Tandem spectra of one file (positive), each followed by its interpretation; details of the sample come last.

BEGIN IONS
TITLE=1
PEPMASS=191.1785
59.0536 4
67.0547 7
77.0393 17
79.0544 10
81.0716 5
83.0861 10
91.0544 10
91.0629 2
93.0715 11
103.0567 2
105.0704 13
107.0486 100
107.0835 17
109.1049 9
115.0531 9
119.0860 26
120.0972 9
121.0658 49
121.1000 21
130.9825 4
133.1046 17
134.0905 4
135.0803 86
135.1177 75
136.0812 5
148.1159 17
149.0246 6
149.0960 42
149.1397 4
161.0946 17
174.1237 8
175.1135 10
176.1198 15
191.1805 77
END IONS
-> The ion is C14H23+. This scan alone may not settle the call. RT = 54 s

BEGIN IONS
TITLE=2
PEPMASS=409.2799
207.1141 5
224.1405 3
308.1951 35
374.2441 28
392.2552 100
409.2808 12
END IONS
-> Best ion formula, uncertain: C21H37N4O4+. Estimated probability 0.89. RT = 46 s.
Candidates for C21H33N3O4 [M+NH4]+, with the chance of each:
  CC(C)(C)C(=O)Nc1cc(NC(=O)C(C)(C)C)c(O)c(NC(=O)C(C)(C)C)c1 (in silico), p=0.17
  other, p=0.83
Peak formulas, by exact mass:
  409.2808 C21H37N4O4+ precursor
  392.2552 C21H34N3O4+
  374.2441 C21H32N3O3+
  308.1951 C16H26N3O3+
  207.1141 C11H15N2O2+

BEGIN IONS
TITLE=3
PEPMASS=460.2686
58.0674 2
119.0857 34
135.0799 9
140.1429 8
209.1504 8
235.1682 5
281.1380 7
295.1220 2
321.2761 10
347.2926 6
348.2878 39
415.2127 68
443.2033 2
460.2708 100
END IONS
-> Mass differences fit C2H7N to 415.2127. Low-mass fragments fit 140.1429 C9H18N+, 119.0857 C9H11+. RT = 42 s

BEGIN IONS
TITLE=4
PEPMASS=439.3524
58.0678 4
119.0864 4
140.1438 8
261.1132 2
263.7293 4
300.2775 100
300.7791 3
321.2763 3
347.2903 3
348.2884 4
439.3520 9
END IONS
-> Formula candidates: C25H47N2O4+ 0.79. Top candidate: [M+H]+ of C25H46N2O4. If C25H47N2O4+: fragments: 140.1438 C9H18N+, 119.0864 C9H11+. RT = 55 s

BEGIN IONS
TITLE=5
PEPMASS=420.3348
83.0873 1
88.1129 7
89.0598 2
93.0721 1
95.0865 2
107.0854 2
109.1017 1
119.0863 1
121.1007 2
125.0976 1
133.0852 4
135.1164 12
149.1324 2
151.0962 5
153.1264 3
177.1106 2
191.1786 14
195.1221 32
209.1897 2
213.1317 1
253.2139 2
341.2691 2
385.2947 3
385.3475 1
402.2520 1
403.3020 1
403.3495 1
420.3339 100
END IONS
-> Best ion formula, uncertain: C22H46NO6+. Estimated probability 0.82. RT = 50 s.
Peak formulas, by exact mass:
  420.3339 C22H46NO6+ precursor
  385.2947 C22H41O5+
  341.2691 C20H37O4+
  209.1897 C14H25O+
  195.1221 C8H19O5+
  191.1786 C14H23+
  151.0962 C6H15O4+
  149.1324 C11H17+
  135.1164 C10H15+
  121.1007 C9H13+
  109.1017 C8H13+
  107.0854 C8H11+
  95.0865 C7H11+

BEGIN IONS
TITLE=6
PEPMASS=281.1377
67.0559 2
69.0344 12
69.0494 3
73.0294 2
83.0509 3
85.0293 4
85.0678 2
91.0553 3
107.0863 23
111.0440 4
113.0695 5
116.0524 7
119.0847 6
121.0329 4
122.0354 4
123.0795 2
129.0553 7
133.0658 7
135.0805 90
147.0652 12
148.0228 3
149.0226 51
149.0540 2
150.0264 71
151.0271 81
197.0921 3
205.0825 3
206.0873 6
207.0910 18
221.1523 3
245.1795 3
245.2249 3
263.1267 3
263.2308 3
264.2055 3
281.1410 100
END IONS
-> Mass differences fit C6H10O4 to 135.0805. Low-mass fragments fit 129.0553 C6H9O3+, 107.0863 C8H11+, 69.0344 C4H5O+. RT = 44 s

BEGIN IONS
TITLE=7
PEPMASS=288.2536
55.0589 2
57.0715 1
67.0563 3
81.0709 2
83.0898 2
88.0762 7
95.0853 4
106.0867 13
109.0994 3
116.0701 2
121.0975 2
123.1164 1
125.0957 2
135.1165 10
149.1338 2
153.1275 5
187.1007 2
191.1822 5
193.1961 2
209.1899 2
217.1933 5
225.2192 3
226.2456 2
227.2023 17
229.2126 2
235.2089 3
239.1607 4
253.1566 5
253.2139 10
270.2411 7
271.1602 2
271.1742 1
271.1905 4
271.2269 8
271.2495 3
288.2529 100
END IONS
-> The ion is C16H34NO3+. RT = 56 s

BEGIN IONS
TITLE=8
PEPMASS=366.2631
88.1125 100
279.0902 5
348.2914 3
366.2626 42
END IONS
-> Low-mass fragments fit 88.1125 C5H14N+. Formula candidates: C21H36NO4+ 0.65. RT = 58 s

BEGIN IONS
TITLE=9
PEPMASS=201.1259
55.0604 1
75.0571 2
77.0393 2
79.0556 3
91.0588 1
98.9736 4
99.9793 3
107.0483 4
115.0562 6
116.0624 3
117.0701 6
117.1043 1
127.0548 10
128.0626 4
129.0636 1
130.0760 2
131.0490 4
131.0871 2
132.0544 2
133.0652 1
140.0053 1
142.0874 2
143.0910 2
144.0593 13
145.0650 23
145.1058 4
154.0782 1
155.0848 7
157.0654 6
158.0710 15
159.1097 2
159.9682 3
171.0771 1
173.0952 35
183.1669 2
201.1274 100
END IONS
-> Likely formula C14H16O ([M+H]+, ion C14H17O+). Estimated probability 0.72. RT = 41 s.
Peak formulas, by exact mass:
  201.1274 C14H17O+ precursor
  173.0952 C12H13O+
  157.0654 C11H9O+
  155.0848 C12H11+
  145.0650 C10H9O+
  131.0490 C9H7O+
  128.0626 C10H8+•
  127.0548 C10H7+
  117.0701 C9H9+
  107.0483 C7H7O+
  77.0393 C6H5+

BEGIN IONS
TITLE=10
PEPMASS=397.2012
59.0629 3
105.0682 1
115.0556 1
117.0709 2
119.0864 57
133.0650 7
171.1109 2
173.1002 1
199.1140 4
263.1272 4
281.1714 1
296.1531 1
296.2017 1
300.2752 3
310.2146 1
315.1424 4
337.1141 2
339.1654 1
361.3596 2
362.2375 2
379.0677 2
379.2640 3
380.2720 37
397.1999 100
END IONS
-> The ion is C24H29O5+. This scan alone may not settle the call. Estimated probability 0.94. RT = 44 s.
Candidates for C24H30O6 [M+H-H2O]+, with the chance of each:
  Dimethyldibenzylidene sorbitol, Cc1ccc(C2OC3COC(c4ccc(C)c(C)c4)OC3C(C(O)CO)O2)cc1C, p=0.17
  Cc1ccc(C)c(C2OC3COC(c4cc(C)ccc4C)OC3C(C(O)CO)O2)c1, p=0.06
  other, p=0.77
Peak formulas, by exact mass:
  397.1999 C24H29O5+ precursor
  263.1272 C15H19O4+
  133.0650 C9H9O+
  119.0864 C9H11+

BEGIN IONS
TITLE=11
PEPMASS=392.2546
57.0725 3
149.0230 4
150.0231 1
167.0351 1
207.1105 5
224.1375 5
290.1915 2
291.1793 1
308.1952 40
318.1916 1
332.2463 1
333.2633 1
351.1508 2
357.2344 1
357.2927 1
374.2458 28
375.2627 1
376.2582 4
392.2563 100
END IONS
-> Likely formula C21H33N3O4 ([M+H]+, ion C21H34N3O4+). This scan alone may not settle the call. Estimated probability 0.89. RT = 46 s.
Peak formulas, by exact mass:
  392.2563 C21H34N3O4+ precursor
  374.2458 C21H32N3O3+
  308.1952 C16H26N3O3+
  149.0230 C8H5O3+

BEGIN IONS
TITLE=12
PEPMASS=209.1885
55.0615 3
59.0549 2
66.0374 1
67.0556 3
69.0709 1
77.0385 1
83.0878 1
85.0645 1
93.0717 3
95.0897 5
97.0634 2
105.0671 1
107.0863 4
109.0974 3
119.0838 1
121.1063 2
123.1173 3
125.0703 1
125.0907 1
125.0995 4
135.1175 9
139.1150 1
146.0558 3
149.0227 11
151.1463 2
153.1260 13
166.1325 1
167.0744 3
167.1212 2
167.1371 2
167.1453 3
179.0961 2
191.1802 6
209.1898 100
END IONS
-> The ion is C14H25O+. This scan alone may not settle the call. RT = 51 s

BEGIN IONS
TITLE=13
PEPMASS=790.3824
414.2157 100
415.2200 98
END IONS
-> Best ion formula, uncertain: C44H56NO12+. Another ion of the same compound would help confirm this. RT = 37 s

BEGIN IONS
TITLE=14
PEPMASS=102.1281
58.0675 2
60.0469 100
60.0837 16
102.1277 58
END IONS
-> Best ion formula, uncertain: C6H16N+. RT = 59 s

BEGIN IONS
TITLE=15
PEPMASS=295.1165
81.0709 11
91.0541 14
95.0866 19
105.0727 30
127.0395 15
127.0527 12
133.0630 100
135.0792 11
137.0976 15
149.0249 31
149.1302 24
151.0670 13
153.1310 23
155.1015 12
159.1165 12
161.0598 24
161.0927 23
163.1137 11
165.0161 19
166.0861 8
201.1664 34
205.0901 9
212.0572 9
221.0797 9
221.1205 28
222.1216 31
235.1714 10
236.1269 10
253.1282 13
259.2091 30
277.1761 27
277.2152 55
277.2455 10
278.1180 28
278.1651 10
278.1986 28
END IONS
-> Mass differences fit C6H10O5 to 133.0630. Low-mass fragments fit 159.1165 C12H15+, 127.0395 C6H7O3+, 91.0541 C7H7+, 81.0709 C6H9+. RT = 41 s

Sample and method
Organism or sample type: Mus musculus
Study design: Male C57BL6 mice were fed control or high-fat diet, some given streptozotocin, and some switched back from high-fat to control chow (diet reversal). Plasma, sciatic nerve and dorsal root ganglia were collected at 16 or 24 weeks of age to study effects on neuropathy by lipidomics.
Sample metadata: strain: C57BL/6; material: dorsal root ganglia; treatment: control diet; time: 24 weeks of age
Project: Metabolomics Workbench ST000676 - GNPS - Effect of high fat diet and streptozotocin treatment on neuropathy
